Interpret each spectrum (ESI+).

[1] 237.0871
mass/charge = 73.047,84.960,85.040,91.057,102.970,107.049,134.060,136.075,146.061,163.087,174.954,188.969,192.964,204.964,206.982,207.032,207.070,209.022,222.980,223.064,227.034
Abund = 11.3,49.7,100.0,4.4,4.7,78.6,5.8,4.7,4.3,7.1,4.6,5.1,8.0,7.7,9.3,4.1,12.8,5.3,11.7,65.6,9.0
By mass alone: 107.049 C7H7O+, 85.040 C3H5N2O+. No formula scored well. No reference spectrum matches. The spectrum may be mixed. Observed at 2.7 min. Energy setting: 32.

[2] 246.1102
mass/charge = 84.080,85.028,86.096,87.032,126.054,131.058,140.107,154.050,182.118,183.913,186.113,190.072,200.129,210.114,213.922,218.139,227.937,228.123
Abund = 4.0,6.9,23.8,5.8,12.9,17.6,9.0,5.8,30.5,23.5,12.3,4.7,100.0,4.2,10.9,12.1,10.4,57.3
Composition C12H17NNaO3+; not identified further. This ion alone may not settle the call. Some main peaks are unassigned, so the spectrum may be mixed. The spectrum may be mixed. Observed at 2.7 min. Energy setting: 32.

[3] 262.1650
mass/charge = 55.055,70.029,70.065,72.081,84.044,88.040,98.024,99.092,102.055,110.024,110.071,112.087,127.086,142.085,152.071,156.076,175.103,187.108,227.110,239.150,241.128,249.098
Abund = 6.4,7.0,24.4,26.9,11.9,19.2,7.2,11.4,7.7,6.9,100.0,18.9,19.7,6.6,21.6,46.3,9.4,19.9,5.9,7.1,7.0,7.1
Composition C12H24NO5+; not identified further. A better scan would help confirm this. The spectrum may be mixed. Observed at 2.7 min. Energy setting: 32.

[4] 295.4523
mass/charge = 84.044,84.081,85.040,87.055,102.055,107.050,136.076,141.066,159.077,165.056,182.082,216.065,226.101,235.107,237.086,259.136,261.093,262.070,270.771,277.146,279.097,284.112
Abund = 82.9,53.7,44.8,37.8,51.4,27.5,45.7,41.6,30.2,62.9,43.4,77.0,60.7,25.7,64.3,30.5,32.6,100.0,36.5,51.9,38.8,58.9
By mass alone: 87.055 C3H7N2O+, 85.040 C3H5N2O+, 84.081 C5H10N+, 84.044 C4H6NO+. No formula scored well. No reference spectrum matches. The spectrum may be mixed. Observed at 2.7 min. Energy setting: 32.

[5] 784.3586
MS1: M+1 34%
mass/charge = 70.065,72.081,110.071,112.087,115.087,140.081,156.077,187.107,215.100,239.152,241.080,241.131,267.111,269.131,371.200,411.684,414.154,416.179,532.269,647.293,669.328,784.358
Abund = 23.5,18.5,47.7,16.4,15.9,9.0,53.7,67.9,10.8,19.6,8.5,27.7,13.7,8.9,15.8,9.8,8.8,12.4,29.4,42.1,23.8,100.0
Ion C31H50N11O13+, likely [M+H]+ of C31H49N11O13; structure open. Observed at 2.7 min. Energy setting: 32.
Ranked candidates for C31H49N11O13 [M+H]+: 0.21 CC(C)C(NC(=O)C(N)CC(=O)O)C(=O)NC(CCCNC(=N)N)C(=O)NC(CCC(=O)O)C(=O)NC(CCC(=O)O)C(=O)NC(Cc1cnc[nH]1)C(=O)O (in silico) | 0.79 none of these
Annotated peaks: 784.358 C31H50N11O13+ (precursor) | 267.111 C12H11N8+ | 239.152 C13H21NO3+• | 187.107 C8H15N2O3+ | 156.077 C6H10N3O2+ | 115.087 C5H11N2O+ | 112.087 C5H10N3+ | 110.071 C5H8N3+ | 72.081 C4H10N+ | 70.065 C4H8N+

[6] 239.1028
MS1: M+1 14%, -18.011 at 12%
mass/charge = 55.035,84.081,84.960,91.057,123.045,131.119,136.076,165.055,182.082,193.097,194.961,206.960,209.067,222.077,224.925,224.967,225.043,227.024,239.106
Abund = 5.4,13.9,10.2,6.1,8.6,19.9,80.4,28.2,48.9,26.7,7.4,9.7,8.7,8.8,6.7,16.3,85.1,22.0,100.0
Precursor loses NH3 to 222.077, CH2O2 to 193.097. By mass alone: 136.076 C8H10NO+, 123.045 C7H7O2+, 84.081 C5H10N+. No formula scored well. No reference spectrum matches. Observed at 2.7 min. Energy setting: 32.

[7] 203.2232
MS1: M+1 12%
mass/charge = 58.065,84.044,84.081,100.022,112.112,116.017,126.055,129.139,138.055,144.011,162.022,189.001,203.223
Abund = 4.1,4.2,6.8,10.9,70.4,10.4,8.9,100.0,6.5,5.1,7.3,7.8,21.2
Likely Spermine, NCCCNCCCCNCCCN (C10H26N4, [M+H]+). Class: Organonitrogen compounds. Observed at 2.7 min. Energy setting: 32.
Ranked candidates for C10H26N4 [M+H]+: 0.89 Spermine, NCCCNCCCCNCCCN | 0.11 none of these
Annotated peaks: 203.223 C10H27N4+ (precursor) | 129.139 C7H17N2+ (C3H10N2 lost) | 84.081 C5H10N+ | 58.065 C3H8N+

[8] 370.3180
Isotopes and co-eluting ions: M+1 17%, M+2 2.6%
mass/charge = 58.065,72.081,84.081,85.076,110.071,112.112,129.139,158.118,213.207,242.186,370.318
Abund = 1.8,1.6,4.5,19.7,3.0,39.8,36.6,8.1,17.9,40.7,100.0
Ranked ion formulas (unconfirmed): C19H40N5O2+, score 0.88. The first would be C19H39N5O2 as [M+H]+. Assuming C19H40N5O2+: main product ions: 242.186 C12H24N3O2+, 213.207 C11H25N4+, 158.118 C8H16NO2+, 129.139 C7H17N2+, 112.112 C7H14N+, 110.071 C5H8N3+, 85.076 C4H9N2+, 84.081 C5H10N+, 72.081 C4H10N+, 58.065 C3H8N+. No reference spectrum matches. Observed at 2.8 min. Energy setting: 32.

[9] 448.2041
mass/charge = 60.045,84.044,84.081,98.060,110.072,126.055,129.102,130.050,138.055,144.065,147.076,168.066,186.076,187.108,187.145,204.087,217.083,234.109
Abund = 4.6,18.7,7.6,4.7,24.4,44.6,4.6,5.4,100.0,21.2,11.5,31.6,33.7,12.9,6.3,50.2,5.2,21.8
Tentative composition C17H30N5O9+. The spectrum may be mixed. Observed at 2.8 min. Energy setting: 32.
Annotated peaks: 234.109 C8H16N3O5+ | 217.083 C8H13N2O5+ | 204.087 C8H14NO5+ | 187.145 C9H19N2O2+ | 187.108 C8H15N2O3+ | 186.076 C8H12NO4+ | 168.066 C8H10NO3+ | 147.076 C5H11N2O3+ | 144.065 C6H10NO3+ | 138.055 C7H8NO2+ | 130.050 C5H8NO3+ | 129.102 C6H13N2O+ | 126.055 C6H8NO2+ | 110.072 C5H8N3+ | 98.060 C5H8NO+ | 84.081 C5H10N+ | 84.044 C4H6NO+ | 60.045 C2H6NO+

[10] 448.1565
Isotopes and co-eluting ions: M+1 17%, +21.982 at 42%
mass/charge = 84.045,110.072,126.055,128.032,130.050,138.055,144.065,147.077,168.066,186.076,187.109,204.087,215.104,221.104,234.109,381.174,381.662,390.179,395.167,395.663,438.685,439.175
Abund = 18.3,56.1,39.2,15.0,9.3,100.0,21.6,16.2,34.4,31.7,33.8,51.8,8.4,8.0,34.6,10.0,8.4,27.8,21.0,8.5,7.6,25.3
Tentative composition C17H26N3O11+. Observed at 2.8 min. Energy setting: 32.
Annotated peaks: 234.109 C8H16N3O5+ | 215.104 C9H15N2O4+ | 204.087 C8H14NO5+ | 187.109 C8H15N2O3+ | 186.076 C8H12NO4+ | 168.066 C8H10NO3+ | 147.077 C5H11N2O3+ | 144.065 C6H10NO3+ | 138.055 C7H8NO2+ | 130.050 C5H8NO3+ | 126.055 C6H8NO2+ | 110.072 C5H8N3+ | 84.045 C4H6NO+

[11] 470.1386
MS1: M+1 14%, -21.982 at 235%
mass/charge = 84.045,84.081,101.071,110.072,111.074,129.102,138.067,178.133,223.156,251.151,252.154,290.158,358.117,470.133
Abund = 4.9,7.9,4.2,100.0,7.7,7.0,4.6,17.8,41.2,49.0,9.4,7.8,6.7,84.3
By mass alone: 129.102 C6H13N2O+, 110.072 C5H8N3+, 84.081 C5H10N+. Ranked ion formulas (unconfirmed): C21H26ClN5NaO2S+, score 0.09. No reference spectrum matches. Observed at 2.8 min. Energy setting: 32.

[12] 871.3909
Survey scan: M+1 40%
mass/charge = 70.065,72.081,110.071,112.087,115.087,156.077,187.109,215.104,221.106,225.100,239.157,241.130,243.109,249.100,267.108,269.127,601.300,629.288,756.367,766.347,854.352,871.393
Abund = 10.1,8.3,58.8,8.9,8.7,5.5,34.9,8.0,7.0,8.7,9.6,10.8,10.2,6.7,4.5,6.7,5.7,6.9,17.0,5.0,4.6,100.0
By mass alone: 156.077 C6H10N3O2+, 115.087 C5H11N2O+, 112.087 C5H10N3+, 110.071 C5H8N3+, 72.081 C4H10N+, 70.065 C4H8N+. No formula scored well. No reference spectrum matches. Observed at 2.8 min. Energy setting: 32.

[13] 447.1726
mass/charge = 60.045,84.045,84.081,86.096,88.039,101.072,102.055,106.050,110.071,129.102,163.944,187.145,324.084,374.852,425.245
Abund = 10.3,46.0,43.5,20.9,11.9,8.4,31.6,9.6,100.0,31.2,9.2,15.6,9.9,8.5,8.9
Ion C17H27N4O10+, likely [M+H]+ of C17H26N4O10; structure open. A better scan would help confirm this. The spectrum may be mixed. Observed at 2.9 min. Energy setting: 32.
Annotated peaks: 187.145 C9H19N2O2+ | 129.102 C6H13N2O+ | 110.071 C5H8N3+ | 106.050 C3H8NO3+ | 102.055 C4H8NO2+ | 101.072 C4H9N2O+ | 88.039 C3H6NO2+ | 86.096 C5H12N+ | 84.081 C5H10N+ | 84.045 C4H6NO+ | 60.045 C2H6NO+

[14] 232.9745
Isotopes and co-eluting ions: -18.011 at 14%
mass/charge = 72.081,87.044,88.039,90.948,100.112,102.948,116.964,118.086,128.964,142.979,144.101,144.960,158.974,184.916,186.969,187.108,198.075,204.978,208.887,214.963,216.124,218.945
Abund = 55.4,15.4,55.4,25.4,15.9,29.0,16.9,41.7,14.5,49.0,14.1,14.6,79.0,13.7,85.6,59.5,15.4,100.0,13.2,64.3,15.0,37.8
Precursor loses CH2O2 to 186.969, C2H2O3 to 158.974. No formula scored well. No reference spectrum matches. Observed at 2.9 min. Energy setting: 32.

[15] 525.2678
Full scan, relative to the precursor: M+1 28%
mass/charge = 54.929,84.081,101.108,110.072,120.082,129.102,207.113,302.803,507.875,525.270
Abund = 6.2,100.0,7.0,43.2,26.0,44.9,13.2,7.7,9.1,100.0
By mass alone: 129.102 C6H13N2O+, 110.072 C5H8N3+, 101.108 C5H13N2+, 84.081 C5H10N+. No formula scored well. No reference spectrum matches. Observed at 2.9 min. Energy setting: 32.

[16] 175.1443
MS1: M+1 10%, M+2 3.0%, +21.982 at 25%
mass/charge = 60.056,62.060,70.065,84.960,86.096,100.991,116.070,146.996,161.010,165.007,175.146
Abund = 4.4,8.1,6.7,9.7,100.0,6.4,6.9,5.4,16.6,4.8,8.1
Ranked ion formulas (unconfirmed): C8H19N2O2+, score 0.71. The first would be C8H18N2O2 as [M+H]+. Assuming C8H19N2O2+: peaks explained: 116.070 C5H10NO2+, 86.096 C5H12N+, 70.065 C4H8N+, 62.060 C2H8NO+. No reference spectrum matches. Observed at 2.9 min. Energy setting: 32.

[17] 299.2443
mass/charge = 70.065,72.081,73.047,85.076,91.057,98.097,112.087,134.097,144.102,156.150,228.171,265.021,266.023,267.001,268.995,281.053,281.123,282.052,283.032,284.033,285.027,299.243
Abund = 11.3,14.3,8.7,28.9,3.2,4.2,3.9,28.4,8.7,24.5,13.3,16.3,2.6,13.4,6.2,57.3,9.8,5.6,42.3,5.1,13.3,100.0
By mass alone: 156.150 C8H18N3+, 144.102 C7H14NO2+, 134.097 C9H12N+, 112.087 C5H10N3+, 98.097 C6H12N+, 85.076 C4H9N2+, 72.081 C4H10N+, 70.065 C4H8N+. No formula scored well. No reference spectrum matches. The spectrum may be mixed. Observed at 2.9 min. Energy setting: 32.

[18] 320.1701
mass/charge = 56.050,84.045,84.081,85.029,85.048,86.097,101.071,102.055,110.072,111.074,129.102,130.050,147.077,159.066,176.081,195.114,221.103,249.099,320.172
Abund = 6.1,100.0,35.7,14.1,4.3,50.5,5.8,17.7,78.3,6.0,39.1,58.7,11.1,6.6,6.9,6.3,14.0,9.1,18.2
By mass alone: 159.066 C7H11O4+, 147.077 C5H11N2O3+, 130.050 C5H8NO3+, 129.102 C6H13N2O+, 110.072 C5H8N3+, 102.055 C4H8NO2+, 101.071 C4H9N2O+, 86.097 C5H12N+, 85.029 C4H5O2+, 84.081 C5H10N+, 84.045 C4H6NO+, 56.050 C3H6N+. No formula scored well. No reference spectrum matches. The spectrum may be mixed. Observed at 3.0 min. Energy setting: 32.

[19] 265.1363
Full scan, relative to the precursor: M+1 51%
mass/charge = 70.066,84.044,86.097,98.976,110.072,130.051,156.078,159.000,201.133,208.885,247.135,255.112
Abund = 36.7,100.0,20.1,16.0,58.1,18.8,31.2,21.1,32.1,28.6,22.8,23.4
By mass alone: 86.097 C5H12N+, 84.044 C4H6NO+. No formula scored well. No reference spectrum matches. Observed at 3.0 min. Energy setting: 32.

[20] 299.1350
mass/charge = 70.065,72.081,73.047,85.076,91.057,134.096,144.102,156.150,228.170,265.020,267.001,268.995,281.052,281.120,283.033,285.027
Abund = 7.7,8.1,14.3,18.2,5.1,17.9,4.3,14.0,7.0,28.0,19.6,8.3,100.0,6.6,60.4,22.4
By mass alone: 156.150 C8H18N3+, 134.096 C9H12N+, 85.076 C4H9N2+, 72.081 C4H10N+, 70.065 C4H8N+. No formula scored well. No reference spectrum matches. The spectrum may be mixed. Observed at 3.0 min. Energy setting: 32.

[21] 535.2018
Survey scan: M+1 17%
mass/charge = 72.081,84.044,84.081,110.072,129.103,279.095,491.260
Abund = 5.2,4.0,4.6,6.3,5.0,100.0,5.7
Tentative composition C22H32N4NaO10+. This ion alone may not settle the call. Observed at 3.0 min. Energy setting: 32.
Annotated peaks: 279.095 C11H16N2NaO5+ | 110.072 C5H8N3+ | 84.081 C5H10N+ | 84.044 C4H6NO+ | 72.081 C4H10N+

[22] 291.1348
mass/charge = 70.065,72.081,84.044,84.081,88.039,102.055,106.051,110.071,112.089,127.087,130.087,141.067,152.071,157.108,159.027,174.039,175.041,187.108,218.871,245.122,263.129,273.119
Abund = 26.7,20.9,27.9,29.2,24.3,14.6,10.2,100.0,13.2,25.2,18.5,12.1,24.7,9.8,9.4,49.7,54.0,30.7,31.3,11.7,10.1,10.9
By mass alone: 157.108 C6H13N4O+, 130.087 C6H12NO2+, 127.087 C6H11N2O+, 110.071 C5H8N3+, 102.055 C4H8NO2+, 88.039 C3H6NO2+, 84.081 C5H10N+, 84.044 C4H6NO+, 72.081 C4H10N+, 70.065 C4H8N+. No formula scored well. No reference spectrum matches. The spectrum may be mixed. Observed at 3.0 min. Energy setting: 32.

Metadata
Species: Homo sapiens
MS platform: Thermo Q Exactive HF-X Orbitrap
Clinical group: low semen quality
Birth outcome: Live birth
Material: seminal plasma
This injection: seminal quality: LSQ
Study: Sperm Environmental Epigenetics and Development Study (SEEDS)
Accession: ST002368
